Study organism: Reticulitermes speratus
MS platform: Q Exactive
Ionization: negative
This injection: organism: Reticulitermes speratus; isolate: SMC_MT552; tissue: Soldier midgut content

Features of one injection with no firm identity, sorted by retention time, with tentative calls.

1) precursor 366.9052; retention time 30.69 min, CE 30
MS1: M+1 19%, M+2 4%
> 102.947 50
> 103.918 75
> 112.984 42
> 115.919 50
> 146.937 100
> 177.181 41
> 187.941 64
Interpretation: Reads as inorganic or metal-containing ion. (p = 0.65)

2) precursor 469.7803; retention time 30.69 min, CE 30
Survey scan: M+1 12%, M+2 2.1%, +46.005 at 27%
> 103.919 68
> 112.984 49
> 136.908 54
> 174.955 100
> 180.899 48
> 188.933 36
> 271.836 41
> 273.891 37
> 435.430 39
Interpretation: Reads as inorganic or metal-containing ion. (p = 0.65)

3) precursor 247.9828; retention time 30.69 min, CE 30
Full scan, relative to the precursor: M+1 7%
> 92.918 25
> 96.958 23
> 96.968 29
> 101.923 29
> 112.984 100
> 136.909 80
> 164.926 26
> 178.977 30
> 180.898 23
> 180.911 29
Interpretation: Reads as inorganic or metal-containing ion. (p = 0.80)

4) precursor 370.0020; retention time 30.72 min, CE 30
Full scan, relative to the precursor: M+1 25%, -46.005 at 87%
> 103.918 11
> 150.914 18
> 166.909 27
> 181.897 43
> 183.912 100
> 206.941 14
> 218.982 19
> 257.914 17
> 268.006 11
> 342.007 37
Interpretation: Reads as inorganic or metal-containing ion. (p = 0.80)

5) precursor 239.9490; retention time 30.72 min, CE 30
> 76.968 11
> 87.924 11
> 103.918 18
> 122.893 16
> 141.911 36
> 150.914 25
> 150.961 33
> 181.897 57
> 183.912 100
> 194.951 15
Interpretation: Reads as inorganic or metal-containing ion. (p = 0.80) The spectrum may be mixed.

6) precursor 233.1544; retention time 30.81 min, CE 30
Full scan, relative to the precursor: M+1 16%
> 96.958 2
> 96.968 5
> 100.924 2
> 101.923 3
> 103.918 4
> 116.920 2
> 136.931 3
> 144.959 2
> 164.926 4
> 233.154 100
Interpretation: Reads as inorganic or metal-containing ion. (p = 0.80)

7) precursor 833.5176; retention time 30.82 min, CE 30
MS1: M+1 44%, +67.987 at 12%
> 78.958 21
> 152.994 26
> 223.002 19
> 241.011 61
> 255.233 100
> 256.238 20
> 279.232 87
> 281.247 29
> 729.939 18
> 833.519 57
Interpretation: Ion formula C43H78O13P-; adduct and structure open. This scan alone may not settle the call.

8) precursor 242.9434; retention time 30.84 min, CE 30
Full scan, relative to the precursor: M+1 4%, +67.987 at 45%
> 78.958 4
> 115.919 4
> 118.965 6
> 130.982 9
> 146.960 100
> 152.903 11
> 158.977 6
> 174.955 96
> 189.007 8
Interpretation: Reads as inorganic or metal-containing ion. This scan alone may not settle the call. (p = 0.78)

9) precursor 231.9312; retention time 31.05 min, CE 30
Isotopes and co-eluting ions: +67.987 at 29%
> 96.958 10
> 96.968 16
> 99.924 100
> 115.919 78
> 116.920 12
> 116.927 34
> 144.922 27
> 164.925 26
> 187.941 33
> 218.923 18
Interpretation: Reads as inorganic or metal-containing ion. (p = 0.80)

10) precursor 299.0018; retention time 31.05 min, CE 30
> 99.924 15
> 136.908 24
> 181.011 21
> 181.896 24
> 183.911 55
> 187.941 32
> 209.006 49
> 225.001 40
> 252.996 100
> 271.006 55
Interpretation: Neutral losses: CH2O2 to 252.996, C2H2O3 to 225.001.

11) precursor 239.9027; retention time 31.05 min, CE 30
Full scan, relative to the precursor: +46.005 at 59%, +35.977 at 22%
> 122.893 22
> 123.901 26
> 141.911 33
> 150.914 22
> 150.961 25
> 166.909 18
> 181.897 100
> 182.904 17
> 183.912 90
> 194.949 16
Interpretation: Reads as inorganic or metal-containing ion. (p = 0.80)

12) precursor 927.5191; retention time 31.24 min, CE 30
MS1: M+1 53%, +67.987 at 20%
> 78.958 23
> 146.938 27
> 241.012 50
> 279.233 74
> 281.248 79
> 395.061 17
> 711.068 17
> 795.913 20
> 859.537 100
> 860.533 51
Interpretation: Best ion formula, uncertain: C46H81NaO15P-. Another ion of the same compound would help confirm this.

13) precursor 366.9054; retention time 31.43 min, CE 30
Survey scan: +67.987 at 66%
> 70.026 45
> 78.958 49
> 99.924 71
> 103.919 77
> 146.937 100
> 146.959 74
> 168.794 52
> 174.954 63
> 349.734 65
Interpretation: Reads as inorganic or metal-containing ion. (p = 0.65)

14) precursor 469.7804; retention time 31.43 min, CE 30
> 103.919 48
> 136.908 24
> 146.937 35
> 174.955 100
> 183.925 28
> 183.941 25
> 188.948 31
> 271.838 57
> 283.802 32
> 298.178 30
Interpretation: Reads as inorganic or metal-containing ion. (p = 0.80) The spectrum may be mixed.

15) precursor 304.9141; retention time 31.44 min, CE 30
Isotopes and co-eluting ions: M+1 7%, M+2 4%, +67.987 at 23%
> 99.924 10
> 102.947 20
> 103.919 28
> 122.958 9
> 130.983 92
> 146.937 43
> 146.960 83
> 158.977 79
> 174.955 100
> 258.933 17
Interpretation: Reads as inorganic or metal-containing ion. (p = 0.80)

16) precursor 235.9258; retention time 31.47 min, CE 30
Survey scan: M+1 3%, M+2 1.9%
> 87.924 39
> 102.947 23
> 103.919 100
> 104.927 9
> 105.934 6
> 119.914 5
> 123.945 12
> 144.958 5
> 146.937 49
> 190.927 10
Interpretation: Reads as inorganic or metal-containing ion. (p = 0.80)

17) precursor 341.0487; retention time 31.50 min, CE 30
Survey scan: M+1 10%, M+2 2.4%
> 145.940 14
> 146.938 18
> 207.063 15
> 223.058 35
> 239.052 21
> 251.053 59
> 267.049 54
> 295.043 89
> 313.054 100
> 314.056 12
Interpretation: Neutral losses: CO to 313.054, C2H2O3 to 267.049.

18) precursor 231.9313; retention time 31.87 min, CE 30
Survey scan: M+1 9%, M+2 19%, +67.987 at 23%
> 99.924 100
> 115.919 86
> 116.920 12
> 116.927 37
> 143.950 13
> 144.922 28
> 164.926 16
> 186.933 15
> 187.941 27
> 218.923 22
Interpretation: Reads as inorganic or metal-containing ion. (p = 0.80)

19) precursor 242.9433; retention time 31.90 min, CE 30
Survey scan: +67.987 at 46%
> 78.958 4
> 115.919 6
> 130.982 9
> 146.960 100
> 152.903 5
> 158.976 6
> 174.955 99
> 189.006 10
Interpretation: Reads as inorganic or metal-containing ion. (p = 0.80)

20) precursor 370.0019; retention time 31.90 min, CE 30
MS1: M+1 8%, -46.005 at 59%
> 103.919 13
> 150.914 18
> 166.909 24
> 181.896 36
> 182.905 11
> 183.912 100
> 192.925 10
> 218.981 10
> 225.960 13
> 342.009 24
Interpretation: Reads as inorganic or metal-containing ion. (p = 0.80)

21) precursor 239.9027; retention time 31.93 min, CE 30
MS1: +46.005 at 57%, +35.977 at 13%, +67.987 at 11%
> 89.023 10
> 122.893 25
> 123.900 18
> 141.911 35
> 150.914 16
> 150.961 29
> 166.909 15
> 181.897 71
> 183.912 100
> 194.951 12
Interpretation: Reads as inorganic or metal-containing ion. (p = 0.80)

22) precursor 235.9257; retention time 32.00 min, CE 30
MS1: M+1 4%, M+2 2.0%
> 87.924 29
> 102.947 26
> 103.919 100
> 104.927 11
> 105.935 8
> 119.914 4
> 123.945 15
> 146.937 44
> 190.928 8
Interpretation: Reads as inorganic or metal-containing ion. (p = 0.80)

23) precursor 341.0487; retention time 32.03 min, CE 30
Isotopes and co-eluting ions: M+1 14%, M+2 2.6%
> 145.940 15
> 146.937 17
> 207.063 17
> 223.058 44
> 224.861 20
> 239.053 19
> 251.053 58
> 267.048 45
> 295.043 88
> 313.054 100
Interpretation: Neutral losses: CO to 313.054, C2H2O3 to 267.048.

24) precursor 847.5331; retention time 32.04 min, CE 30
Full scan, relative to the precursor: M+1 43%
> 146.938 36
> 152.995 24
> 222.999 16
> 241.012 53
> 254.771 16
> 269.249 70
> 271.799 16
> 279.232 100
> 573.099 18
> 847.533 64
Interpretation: Best ion formula, uncertain: C44H80O13P-. This scan alone may not settle the call.

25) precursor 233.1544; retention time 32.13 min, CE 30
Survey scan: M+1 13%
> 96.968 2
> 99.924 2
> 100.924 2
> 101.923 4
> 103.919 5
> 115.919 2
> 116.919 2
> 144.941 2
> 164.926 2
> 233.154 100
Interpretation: Reads as inorganic or metal-containing ion. (p = 0.80)

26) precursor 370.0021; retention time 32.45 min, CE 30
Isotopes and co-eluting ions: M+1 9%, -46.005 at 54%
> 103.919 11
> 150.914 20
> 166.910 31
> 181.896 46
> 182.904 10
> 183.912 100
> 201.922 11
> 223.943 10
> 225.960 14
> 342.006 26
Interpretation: Reads as inorganic or metal-containing ion. (p = 0.80)

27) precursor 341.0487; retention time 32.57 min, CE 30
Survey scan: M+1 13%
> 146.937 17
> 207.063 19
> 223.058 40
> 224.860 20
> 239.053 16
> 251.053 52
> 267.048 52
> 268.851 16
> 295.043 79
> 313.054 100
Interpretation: Neutral losses: CO to 313.054, C2H2O3 to 267.048.

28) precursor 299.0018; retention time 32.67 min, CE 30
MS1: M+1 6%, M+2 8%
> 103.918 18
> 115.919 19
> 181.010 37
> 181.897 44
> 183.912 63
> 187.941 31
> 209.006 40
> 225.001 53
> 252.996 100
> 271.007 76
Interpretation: Neutral losses: CO to 271.007, CH2O2 to 252.996.

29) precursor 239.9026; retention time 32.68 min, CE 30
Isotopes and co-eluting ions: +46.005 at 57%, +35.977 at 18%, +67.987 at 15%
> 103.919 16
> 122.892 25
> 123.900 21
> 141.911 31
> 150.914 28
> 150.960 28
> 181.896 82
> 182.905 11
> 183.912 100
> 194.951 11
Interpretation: Reads as inorganic or metal-containing ion. (p = 0.80)

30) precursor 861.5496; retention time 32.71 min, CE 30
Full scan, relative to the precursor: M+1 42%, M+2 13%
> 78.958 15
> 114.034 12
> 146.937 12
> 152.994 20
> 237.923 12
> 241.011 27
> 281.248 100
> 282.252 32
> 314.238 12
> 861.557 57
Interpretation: Ion formula C45H82O13P-; adduct and structure open.

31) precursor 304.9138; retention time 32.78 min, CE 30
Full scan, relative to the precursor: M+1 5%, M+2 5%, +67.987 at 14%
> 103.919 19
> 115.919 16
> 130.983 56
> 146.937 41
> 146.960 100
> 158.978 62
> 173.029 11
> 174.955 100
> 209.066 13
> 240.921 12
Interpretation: Reads as inorganic or metal-containing ion. (p = 0.80)

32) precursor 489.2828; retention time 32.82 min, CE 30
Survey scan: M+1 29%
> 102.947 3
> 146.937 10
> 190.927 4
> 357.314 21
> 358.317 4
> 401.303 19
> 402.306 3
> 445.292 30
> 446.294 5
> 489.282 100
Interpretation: Formula candidates: C23H41N2O9- (42% of fragment height).

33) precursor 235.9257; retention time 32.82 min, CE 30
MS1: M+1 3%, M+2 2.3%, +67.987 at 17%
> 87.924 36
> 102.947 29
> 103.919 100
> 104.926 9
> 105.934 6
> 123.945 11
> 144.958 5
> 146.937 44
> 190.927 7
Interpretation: Reads as inorganic or metal-containing ion. (p = 0.80)

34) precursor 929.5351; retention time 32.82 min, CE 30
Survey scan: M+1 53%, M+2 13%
> 78.958 13
> 146.938 20
> 152.994 13 (CH7NaO5P-)
> 209.002 11 (C9H6O4P-)
> 241.011 32 (C4H11NaO8P-)
> 281.249 100 (C18H33O2-)
> 318.982 14
> 427.225 12 (C20H37NaO6P-)
> 861.554 56 (C45H82O13P- (loss of CHNaO2))
> 862.560 28 (C45H83O13P-•)
Interpretation: Probably PI 36:2, C45H83O13P, as [M-H+HCOONa]-. Another ion of the same compound would help confirm this. (p = 0.87)
